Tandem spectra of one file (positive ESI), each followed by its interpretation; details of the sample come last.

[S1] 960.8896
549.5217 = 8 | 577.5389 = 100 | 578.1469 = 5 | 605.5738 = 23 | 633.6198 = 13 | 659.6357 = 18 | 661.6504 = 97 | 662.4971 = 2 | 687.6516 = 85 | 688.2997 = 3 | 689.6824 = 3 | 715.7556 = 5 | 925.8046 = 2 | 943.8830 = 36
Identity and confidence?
Best ion formula, uncertain: C61H118NO6+. It comes off at 4332 s.
Peaks: 661.6504 C44H85O3+; 659.6357 C44H83O3+; 633.6198 C42H81O3+; 549.5217 C36H69O3+

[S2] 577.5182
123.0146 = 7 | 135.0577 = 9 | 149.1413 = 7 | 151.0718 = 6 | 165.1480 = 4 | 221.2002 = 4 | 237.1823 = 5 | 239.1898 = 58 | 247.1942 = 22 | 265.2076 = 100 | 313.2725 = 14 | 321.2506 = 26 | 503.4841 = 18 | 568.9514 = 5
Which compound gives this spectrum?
The ion is C37H69O4+. A better scan would help confirm this. Some main peaks are unassigned, so the spectrum may be mixed. It comes off at 4340 s.

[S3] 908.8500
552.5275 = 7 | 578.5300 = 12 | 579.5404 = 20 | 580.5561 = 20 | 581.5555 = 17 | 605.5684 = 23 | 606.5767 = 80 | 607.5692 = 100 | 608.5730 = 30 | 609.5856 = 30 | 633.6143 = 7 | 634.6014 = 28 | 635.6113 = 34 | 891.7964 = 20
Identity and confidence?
Best ion formula, uncertain: C57H112NO6+. What was isolated is the M+2 isotope of that ion. It comes off at 4294 s.

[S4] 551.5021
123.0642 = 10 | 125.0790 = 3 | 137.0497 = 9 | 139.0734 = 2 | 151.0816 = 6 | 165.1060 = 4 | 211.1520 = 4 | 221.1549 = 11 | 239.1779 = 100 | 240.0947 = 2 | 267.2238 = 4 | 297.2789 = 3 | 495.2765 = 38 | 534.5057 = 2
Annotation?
The ion is C35H67O4+. A better scan would help confirm this. It comes off at 4271 s.
Peaks: 239.1779 C18H23+; 123.0642 C4H11O4+

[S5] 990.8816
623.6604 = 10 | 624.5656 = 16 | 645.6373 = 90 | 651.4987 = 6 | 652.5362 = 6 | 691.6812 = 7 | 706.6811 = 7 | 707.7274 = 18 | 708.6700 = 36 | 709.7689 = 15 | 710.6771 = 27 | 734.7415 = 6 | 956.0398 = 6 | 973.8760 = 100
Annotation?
Best ion formula, uncertain: C65H116NO5+. It comes off at 4279 s.
Peaks: 973.8760 C65H115NO4+•; 734.7415 C48H96NO3+; 707.7274 C47H95O3+; 651.4987 C42H67O5+

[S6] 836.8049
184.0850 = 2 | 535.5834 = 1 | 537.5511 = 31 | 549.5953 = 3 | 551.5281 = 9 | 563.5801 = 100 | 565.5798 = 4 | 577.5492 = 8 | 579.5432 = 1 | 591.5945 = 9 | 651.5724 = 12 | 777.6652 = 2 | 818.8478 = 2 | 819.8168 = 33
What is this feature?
Best ion formula, uncertain: C53H106NO5+. A better scan would help confirm this. It comes off at 4260 s.

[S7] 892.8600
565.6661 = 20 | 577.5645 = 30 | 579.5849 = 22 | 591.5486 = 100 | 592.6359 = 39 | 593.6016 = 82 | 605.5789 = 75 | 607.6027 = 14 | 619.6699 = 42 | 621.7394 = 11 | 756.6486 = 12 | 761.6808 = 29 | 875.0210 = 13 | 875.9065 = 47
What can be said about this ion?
Best ion formula, uncertain: C57H114NO5+. A better scan would help confirm this. Some main peaks are unassigned, so the spectrum may be mixed. It comes off at 4335 s.

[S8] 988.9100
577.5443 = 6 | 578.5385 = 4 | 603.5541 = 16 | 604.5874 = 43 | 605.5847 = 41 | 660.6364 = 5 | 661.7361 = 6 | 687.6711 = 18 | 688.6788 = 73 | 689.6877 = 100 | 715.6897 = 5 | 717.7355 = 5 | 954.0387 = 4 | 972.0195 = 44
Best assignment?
Best ion formula, uncertain: C63H120NO6+. What was isolated is the M+2 isotope of that ion. It comes off at 4334 s.

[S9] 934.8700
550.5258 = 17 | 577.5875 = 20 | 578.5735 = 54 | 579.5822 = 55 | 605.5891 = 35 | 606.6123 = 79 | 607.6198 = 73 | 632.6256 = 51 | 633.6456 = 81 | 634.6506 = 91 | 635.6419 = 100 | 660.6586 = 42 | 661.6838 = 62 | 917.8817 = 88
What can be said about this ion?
Best ion formula, uncertain: C59H116NO6+. A better scan would help confirm this. It comes off at 4273 s.

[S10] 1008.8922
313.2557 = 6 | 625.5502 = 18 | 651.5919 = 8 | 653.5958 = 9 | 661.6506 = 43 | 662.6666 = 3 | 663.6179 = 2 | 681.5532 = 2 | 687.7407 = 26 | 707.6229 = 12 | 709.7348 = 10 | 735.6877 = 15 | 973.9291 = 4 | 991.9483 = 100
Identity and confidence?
Best ion formula, uncertain: C65H118NO6+. It comes off at 4268 s.
Peaks: 707.6229 C47H81NO3+•; 687.7407 C48H95O+; 661.6506 C44H85O3+; 651.5919 C41H79O5+; 625.5502 C42H73O3+

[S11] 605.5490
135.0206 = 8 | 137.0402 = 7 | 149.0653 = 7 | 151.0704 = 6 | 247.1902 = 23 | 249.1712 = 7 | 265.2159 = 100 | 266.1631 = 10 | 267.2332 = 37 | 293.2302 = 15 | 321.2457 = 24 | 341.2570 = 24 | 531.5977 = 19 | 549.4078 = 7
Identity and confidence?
Likely formula C39H74O5 ([M+H-H2O]+, ion C39H73O4+). Class: Glycerolipids. A better scan would help confirm this. It comes off at 4264 s.
Peaks: 267.2332 C17H31O2+; 265.2159 C17H29O2+; 247.1902 C13H27O4+

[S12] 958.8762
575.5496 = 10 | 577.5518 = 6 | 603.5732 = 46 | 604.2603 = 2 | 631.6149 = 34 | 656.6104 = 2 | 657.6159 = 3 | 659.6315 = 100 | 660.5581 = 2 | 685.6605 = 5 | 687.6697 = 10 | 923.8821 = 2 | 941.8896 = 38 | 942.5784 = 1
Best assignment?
Best ion formula, uncertain: C61H116NO6+. It comes off at 4263 s.
Peaks: 659.6315 C44H83O3+; 603.5732 C40H75O3+; 577.5518 C38H73O3+

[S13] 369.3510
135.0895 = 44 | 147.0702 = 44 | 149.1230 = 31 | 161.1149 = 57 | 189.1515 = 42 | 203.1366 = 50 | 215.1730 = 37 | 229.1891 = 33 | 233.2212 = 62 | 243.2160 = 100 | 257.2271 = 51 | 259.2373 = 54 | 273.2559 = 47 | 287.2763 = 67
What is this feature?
The ion is C27H45+. A better scan would help confirm this. Some main peaks are unassigned, so the spectrum may be mixed. It comes off at 4321 s.

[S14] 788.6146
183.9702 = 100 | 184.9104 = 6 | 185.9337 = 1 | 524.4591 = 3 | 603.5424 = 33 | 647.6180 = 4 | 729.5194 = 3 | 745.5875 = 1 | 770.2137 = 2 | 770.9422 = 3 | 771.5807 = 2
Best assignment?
Best ion formula, uncertain: C44H87NO8P+. Some main peaks are unassigned, so the spectrum may be mixed. It comes off at 4305 s.

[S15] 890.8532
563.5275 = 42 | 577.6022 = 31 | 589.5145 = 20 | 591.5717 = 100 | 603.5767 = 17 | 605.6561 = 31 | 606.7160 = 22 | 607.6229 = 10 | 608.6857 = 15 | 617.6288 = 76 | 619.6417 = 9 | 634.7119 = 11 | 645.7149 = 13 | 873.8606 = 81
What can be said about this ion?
Best ion formula, uncertain: C57H112NO5+. It comes off at 4314 s.

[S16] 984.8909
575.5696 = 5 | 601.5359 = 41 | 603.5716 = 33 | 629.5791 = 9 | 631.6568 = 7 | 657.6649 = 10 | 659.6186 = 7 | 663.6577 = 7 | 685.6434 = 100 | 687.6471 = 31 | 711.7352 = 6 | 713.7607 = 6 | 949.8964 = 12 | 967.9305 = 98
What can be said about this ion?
Best ion formula, uncertain: C63H118NO6+. It comes off at 4275 s.
Peaks: 711.7352 C50H95O+; 685.6434 C46H85O3+; 659.6186 C40H83O6+; 603.5716 C40H75O3+; 601.5359 C36H73O6+

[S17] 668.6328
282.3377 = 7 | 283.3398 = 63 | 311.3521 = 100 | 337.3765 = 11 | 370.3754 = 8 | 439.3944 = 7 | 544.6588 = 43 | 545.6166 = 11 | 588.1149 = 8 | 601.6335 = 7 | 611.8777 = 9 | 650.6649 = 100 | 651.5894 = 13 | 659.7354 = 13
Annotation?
Best ion formula, uncertain: C45H82NO2+. A better scan would help confirm this. Some main peaks are unassigned, so the spectrum may be mixed. It comes off at 4327 s.

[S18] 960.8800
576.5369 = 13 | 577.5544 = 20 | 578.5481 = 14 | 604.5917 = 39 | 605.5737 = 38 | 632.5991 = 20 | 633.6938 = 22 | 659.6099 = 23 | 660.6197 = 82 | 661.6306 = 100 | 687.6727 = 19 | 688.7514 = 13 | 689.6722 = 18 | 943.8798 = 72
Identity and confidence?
The ion is C61H116NO6+. What was isolated is the M+2 isotope of that ion. It comes off at 4274 s.

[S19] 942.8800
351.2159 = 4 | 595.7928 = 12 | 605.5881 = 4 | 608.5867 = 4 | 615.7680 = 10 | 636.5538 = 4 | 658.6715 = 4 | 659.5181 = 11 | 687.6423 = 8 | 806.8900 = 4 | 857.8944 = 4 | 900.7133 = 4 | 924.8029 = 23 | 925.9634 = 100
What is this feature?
Best ion formula, uncertain: C61H116NO5+. Another ion of the same compound would help confirm this. Some main peaks are unassigned, so the spectrum may be mixed. It comes off at 4329 s.

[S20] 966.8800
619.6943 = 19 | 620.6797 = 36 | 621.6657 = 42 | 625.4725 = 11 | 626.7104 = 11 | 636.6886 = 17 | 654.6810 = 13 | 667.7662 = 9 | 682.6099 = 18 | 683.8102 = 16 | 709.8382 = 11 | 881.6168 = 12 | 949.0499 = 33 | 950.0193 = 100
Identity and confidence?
Best ion formula, uncertain: C63H116NO5+. Another ion of the same compound would help confirm this. It comes off at 4289 s.

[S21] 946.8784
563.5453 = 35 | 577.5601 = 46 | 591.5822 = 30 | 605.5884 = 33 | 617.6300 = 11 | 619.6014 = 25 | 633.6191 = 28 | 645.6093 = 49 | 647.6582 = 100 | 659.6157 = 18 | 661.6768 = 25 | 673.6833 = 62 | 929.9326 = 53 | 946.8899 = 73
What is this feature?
Best ion formula, uncertain: C60H116NO6+. It comes off at 4312 s.
Peaks: 673.6833 C46H89O2+; 659.6157 C40H83O6+; 633.6191 C42H81O3+; 619.6014 C41H79O3+; 605.5884 C40H77O3+

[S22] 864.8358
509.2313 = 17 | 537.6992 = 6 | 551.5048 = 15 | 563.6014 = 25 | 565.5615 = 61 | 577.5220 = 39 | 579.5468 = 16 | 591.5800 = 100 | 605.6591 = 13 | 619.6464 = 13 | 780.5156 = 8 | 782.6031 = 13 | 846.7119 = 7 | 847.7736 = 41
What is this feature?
The ion is C55H110NO5+. It comes off at 4331 s.

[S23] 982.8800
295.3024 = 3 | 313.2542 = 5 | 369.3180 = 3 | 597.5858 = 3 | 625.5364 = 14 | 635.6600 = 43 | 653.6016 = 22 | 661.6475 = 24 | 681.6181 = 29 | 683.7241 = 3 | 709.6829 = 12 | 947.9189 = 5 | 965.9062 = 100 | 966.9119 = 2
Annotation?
The ion is C63H116NO6+. It comes off at 4290 s.
Peaks: 709.6829 C49H89O2+; 681.6181 C46H81O3+; 661.6475 C44H85O3+; 625.5364 C38H73O6+; 313.2542 C22H33O+

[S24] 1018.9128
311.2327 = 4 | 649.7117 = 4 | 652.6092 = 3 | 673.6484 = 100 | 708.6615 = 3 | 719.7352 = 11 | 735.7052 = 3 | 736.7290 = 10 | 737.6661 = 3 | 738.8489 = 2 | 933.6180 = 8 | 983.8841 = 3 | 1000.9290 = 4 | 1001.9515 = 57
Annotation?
Best ion formula, uncertain: C67H120NO5+. It comes off at 4337 s.
Peaks: 673.6484 C45H85O3+

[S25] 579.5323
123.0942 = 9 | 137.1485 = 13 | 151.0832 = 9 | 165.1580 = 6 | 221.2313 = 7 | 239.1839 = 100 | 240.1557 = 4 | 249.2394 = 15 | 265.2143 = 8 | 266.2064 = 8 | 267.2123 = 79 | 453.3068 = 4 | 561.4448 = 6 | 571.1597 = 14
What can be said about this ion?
The ion is C37H71O4+. A better scan would help confirm this. It comes off at 4297 s.

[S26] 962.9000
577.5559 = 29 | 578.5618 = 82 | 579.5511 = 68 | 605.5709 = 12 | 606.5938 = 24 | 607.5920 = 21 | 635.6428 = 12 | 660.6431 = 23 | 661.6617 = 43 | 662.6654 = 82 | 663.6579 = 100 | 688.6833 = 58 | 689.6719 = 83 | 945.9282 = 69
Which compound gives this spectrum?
Best ion formula, uncertain: C61H118NO6+. What was isolated is the M+2 isotope of that ion. It comes off at 4342 s.

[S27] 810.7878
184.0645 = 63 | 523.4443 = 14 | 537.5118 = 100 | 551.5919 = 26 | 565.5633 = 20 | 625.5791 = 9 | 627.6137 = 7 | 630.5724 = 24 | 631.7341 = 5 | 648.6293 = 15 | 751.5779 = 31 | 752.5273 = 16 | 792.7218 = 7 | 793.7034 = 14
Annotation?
Best ion formula, uncertain: C51H104NO5+. Some main peaks are unassigned, so the spectrum may be mixed. It comes off at 4298 s.

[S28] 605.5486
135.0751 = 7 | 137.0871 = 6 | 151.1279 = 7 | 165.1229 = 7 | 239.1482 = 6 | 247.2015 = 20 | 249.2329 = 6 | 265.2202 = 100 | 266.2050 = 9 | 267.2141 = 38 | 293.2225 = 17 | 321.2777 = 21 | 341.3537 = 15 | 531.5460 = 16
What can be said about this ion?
Best ion formula, uncertain: C39H73O4+. It comes off at 4325 s.

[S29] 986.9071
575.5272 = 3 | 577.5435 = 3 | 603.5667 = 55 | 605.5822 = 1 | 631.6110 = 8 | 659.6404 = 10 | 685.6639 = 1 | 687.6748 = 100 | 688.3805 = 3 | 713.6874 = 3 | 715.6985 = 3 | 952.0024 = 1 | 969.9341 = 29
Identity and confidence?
The ion is C63H120NO6+. A better scan would help confirm this. It comes off at 4324 s.

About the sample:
Source: Homo sapiens
MS platform: LTQ Orbitrap Velos
Study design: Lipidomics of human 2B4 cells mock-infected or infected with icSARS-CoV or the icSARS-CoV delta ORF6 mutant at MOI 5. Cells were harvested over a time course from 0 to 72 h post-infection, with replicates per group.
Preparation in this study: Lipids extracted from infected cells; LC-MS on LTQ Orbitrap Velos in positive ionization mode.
Dose: MOI 5
Method: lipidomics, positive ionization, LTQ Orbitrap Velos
Time: 12 h post-infection
Treatment: icSARS-CoV infection
Strain: 2B4
Material: cells
Study: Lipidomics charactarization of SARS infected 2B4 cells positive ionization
